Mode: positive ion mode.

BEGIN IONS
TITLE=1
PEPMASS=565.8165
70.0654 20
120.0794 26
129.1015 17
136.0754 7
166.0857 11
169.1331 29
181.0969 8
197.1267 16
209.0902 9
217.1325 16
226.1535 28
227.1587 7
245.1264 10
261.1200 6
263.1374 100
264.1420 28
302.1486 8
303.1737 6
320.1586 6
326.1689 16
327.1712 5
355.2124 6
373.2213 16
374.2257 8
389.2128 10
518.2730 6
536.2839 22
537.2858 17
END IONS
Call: Fragments with one fitting formula: 169.1331 C9H17N2O+, 136.0754 C8H10NO+, 70.0654 C4H8N+. Observed at 4.2 min.

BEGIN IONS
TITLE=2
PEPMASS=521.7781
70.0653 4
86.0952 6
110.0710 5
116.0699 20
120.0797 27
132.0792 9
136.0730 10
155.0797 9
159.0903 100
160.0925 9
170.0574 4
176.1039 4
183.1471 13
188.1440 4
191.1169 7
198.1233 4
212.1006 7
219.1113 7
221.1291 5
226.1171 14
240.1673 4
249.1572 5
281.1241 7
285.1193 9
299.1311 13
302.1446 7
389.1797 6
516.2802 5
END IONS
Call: Fragments with one fitting formula: 116.0699 C5H10NO2+, 110.0710 C5H8N3+. Observed at 4.2 min.

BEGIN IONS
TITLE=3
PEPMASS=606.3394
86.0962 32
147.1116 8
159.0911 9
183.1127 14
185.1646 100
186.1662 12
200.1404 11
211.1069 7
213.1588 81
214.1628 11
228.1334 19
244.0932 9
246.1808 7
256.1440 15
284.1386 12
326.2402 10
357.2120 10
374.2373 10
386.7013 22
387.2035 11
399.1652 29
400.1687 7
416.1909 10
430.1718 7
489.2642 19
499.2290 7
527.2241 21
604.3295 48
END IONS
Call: Fragments with one fitting formula: 159.0911 C10H11N2+, 86.0962 C5H12N+. Observed at 4.1 min.

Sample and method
Source given for the study: food metagenome
MS platform: maXis
Study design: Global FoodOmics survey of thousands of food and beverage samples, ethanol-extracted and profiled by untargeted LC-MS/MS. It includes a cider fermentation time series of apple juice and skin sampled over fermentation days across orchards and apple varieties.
Extract: ethanol-water
Method: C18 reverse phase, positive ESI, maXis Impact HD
Material: food
Title: GFOP - Food - Plate1-26;28
Keywords: Food, Global FoodOmics, GFOP, Beverage
Repository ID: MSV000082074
